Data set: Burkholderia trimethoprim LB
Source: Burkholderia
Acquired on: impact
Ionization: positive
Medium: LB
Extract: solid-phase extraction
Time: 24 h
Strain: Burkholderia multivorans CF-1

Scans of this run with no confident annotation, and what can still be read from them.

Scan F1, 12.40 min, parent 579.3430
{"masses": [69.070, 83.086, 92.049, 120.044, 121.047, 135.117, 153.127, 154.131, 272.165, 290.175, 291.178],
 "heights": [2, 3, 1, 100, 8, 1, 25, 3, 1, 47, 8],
 "ion": ["", "", "", "C7H6NO+", "", "", "C10H17O+", "", "", "C17H24NO3+", ""]}
Call: Tentative composition C34H47N2O6+. (p = 0.65)

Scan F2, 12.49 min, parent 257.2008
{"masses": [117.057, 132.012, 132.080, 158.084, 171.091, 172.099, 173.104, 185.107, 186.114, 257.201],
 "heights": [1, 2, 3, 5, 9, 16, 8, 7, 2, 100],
 "ion": ["", "", "C9H10N+", "C10H10N2+•", "C11H11N2+", "C11H12N2+•", "", "C12H13N2+", "", "precursor"]}
Call: Likely formula C17H24N2 ([M+H]+, ion C17H25N2+). (p = 0.72)

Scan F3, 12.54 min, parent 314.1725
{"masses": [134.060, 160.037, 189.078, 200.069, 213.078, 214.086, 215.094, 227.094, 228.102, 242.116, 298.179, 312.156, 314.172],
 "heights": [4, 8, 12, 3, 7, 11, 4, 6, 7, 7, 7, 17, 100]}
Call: Tentative composition C17H25NNaO3+. This scan alone may not settle the call.

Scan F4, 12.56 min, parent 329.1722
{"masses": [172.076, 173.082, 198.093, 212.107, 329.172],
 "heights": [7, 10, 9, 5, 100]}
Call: Ion formula C18H26NaO4+; adduct and structure open. This ion alone may not settle the call.

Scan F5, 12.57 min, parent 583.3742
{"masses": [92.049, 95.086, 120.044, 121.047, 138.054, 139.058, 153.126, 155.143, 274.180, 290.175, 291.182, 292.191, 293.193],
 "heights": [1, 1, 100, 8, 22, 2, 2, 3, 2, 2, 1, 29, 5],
 "ion": ["", "", "C7H6NO+", "", "C7H8NO2+", "", "", "", "", "", "", "C17H26NO3+", ""]}
Call: Tentative composition C34H51N2O6+. (p = 0.83).
Candidates for C17H25NO3 [2M+H]+, with the chance of each: 30% 2-(decanoylamino)benzoic acid, CCCCCCCCCC(=O)Nc1ccccc1C(=O)O | 6% decanoyl 2-aminobenzoate, CCCCCCCCCC(=O)OC(=O)c1ccccc1N | 64% something else

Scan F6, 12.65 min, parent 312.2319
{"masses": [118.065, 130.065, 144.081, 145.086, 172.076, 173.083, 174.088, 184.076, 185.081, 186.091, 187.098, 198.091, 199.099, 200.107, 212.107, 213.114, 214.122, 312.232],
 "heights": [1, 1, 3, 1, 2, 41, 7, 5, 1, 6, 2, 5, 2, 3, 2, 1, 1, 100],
 "ion": ["", "", "C10H10N+", "", "C11H10NO+", "C11H11NO+•", "", "C12H10NO+", "", "C12H12NO+", "", "C13H12NO+", "", "C13H14NO+", "C14H14NO+", "", "", "precursor"]}
Call: [M+H]+ of C21H29NO; a weak lead is CCCCCCCCC=CCc1[nH]c2ccccc2c(=O)c1C or something close to it. Class: Quinolines and derivatives. (p = 0.56).
Candidates for C21H29NO [M+H]+, with the chance of each: 56% CCCCCCCCC=CCc1[nH]c2ccccc2c(=O)c1C | 4% CCCCCCCC=CCCc1cc(=O)c2ccccc2n1C (in silico) | 40% something else

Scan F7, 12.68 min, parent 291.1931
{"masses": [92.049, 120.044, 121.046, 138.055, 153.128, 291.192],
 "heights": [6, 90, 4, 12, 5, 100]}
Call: Not annotated.

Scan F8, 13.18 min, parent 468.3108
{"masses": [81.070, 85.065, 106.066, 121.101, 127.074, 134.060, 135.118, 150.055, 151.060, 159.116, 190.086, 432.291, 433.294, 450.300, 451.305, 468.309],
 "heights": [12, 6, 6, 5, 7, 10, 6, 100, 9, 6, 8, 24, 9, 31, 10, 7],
 "ion": ["C6H9+", "C5H9O+", "C7H8N+", "C9H13+", "", "C8H8NO+", "", "C8H8NO2+", "", "C12H15+", "C11H12NO2+", "C29H38NO2+", "", "C29H40NO3+", "", "precursor"]}
Call: Likely formula C29H41NO4 ([M+H]+, ion C29H42NO4+). Class: Prenol lipids. (p = 0.90).
Candidates for C29H41NO4 [M+H]+, with the chance of each: 48% Xanthomonic acid, CC(=CCCC(C)=CCc1cc(C(=O)O)ccc1N)CCC=C(C)CCC=C(C)CCC(=O)O | 52% something else

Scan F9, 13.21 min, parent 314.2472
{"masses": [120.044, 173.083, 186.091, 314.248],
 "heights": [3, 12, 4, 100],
 "ion": ["C7H6NO+", "C11H11NO+•", "C12H12NO+", "precursor"]}
Call: [M+H]+ of C21H31NO; a weak lead is 1-methyl-2-undecylquinolin-4-one, CCCCCCCCCCCc1cc(=O)c2ccccc2n1C or something close to it. Class: Quinolines and derivatives. (p = 0.51).
Candidates for C21H31NO [M+H]+, with the chance of each: 19% 1-methyl-2-undecylquinolin-4-one, CCCCCCCCCCCc1cc(=O)c2ccccc2n1C | 4% 3-methyl-2-undecyl-1H-quinolin-4-one, CCCCCCCCCCCc1[nH]c2ccccc2c(=O)c1C | 77% something else

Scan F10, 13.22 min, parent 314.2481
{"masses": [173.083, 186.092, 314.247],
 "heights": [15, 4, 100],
 "ion": ["C11H11NO+•", "C12H12NO+", "precursor"]}
Call: [M+H]+ of C21H31NO; a weak lead is 3-methyl-2-undecyl-1H-quinolin-4-one, CCCCCCCCCCCc1[nH]c2ccccc2c(=O)c1C or something close to it. Class: Quinolines and derivatives. (p = 0.59).
Candidates for C21H31NO [M+H]+, with the chance of each: 59% 3-methyl-2-undecyl-1H-quinolin-4-one, CCCCCCCCCCCc1[nH]c2ccccc2c(=O)c1C | 12% 1-methyl-2-undecylquinolin-4-one, CCCCCCCCCCCc1cc(=O)c2ccccc2n1C | 29% something else

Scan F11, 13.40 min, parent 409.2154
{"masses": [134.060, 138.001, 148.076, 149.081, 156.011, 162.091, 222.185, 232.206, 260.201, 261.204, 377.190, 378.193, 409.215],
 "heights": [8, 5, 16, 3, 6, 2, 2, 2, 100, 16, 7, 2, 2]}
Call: Formula candidates: C21H33N2O4S+ 0.36.

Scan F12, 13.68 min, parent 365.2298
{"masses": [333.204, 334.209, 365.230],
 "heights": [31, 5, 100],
 "ion": ["C18H30NaO4+", "", "precursor"]}
Call: Likely formula C19H34O5 ([M+Na]+, ion C19H34NaO5+). (p = 0.97)

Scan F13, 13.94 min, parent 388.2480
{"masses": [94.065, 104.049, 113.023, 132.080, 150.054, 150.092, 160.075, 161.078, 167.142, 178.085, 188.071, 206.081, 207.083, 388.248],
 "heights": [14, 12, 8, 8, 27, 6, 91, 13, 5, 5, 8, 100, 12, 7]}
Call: Formula candidates: C23H34NO4+ 0.87. Assuming C23H34NO4+: peaks explained: 206.081 C11H12NO3+, 188.071 C11H10NO2+, 178.085 C10H12NO2+, 167.142 C11H19O+, 160.075 C10H10NO+, 150.092 C9H12NO+, 150.054 C8H8NO2+, 132.080 C9H10N+, 113.023 C5H5O3+, 104.049 C7H6N+, 94.065 C6H8N+.

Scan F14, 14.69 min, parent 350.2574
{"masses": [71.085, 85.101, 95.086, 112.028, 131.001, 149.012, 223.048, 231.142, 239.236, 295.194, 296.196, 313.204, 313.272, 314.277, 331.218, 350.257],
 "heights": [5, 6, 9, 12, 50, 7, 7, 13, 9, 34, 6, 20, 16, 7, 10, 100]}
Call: Small ions: 95.086 C7H11+, 85.101 C6H13+, 71.085 C5H11+.

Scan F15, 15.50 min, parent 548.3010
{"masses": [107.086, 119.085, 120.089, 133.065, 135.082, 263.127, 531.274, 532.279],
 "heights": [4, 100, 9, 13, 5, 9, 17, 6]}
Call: Mass differences fit NH3 to 531.274. Small ions: 119.085 C9H11+.

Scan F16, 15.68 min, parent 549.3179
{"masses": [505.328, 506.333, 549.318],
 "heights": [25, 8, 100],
 "ion": ["C31H46NaO4+", "", "precursor"]}
Call: Likely formula C32H46O6 ([M+Na]+, ion C32H46NaO6+). (p = 0.90)

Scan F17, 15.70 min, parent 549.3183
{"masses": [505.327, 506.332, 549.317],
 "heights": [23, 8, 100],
 "ion": ["C31H46NaO4+", "", "precursor"]}
Call: Likely formula C32H46O6 ([M+Na]+, ion C32H46NaO6+). (p = 0.90)

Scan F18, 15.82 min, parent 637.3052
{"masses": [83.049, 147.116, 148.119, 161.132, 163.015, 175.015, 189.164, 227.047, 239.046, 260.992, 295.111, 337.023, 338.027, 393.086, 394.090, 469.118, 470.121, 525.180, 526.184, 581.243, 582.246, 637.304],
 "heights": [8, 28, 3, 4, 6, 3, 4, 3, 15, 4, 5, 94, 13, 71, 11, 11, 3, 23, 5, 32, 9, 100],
 "ion": ["C5H7O+", "C11H15+", "", "", "C5H8O4P+", "", "C14H21+", "", "C11H12O4P+", "C5H11O8P2+", "C22H15O+", "C11H15O8P2+", "", "C15H23O8P2+", "", "C21H27O8P2+", "", "C25H35O8P2+", "", "C29H43O8P2+", "", "precursor"]}
Call: Tentative composition C33H51O8P2+. (p = 0.58).
Candidates for C33H50O8P2 [M+H]+, with the chance of each: 47% CC(C)(C)c1ccc(OP2(=O)OCC3(CO2)COP(=O)(Oc2ccc(C(C)(C)C)cc2C(C)(C)C)OC3)c(C(C)(C)C)c1 | 53% something else

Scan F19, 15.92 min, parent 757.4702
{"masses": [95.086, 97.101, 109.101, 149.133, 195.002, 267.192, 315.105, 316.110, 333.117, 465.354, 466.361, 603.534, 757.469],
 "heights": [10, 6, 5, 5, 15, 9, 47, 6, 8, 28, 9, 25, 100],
 "ion": ["C7H11+", "C7H13+", "C8H13+", "C11H17+", "", "C14H28NaO3+", "C12H20NaO8+", "", "C14H21O9+", "C26H50NaO5+", "", "", "precursor"]}
Call: Likely formula C38H70O13 ([M+Na]+, ion C38H70NaO13+). Class: Fatty Acyls. This scan alone may not settle the call. (p = 0.87).
Candidates for C38H70O13 [M+Na]+, with the chance of each: 17% CCCCCCCCCCCC(CC(=O)OC(CCCCCCCCC)CC(=O)O)OC1OC(C)C(O)C(O)C1OC1OC(C)C(O)C(O)C1O (in silico) | 83% something else

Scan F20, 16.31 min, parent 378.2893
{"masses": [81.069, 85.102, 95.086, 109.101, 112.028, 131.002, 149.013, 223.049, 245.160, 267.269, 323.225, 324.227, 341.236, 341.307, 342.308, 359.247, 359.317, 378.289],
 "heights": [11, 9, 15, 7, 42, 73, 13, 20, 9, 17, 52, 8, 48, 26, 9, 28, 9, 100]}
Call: Small ions: 109.101 C8H13+, 95.086 C7H11+, 81.069 C6H9+.

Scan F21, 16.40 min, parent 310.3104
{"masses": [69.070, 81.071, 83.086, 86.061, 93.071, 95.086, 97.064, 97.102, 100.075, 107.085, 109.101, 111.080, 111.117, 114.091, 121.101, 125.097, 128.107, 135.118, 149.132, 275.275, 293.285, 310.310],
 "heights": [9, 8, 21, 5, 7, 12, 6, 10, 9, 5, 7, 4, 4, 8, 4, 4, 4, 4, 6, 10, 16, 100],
 "ion": ["C5H9+", "C6H9+", "C6H11+", "", "C7H9+", "C7H11+", "C6H9O+", "C7H13+", "C5H10NO+", "C8H11+", "C8H13+", "C7H11O+", "C8H15+", "C6H12NO+", "C9H13+", "C8H13O+", "C7H14NO+", "", "C11H17+", "", "C20H37O+", "precursor"]}
Call: Likely formula C20H39NO ([M+H]+, ion C20H40NO+). (p = 0.83)

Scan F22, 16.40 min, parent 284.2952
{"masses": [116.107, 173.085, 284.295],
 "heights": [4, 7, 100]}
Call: Ion formula C18H38NO+; adduct and structure open. This scan alone may not settle the call.
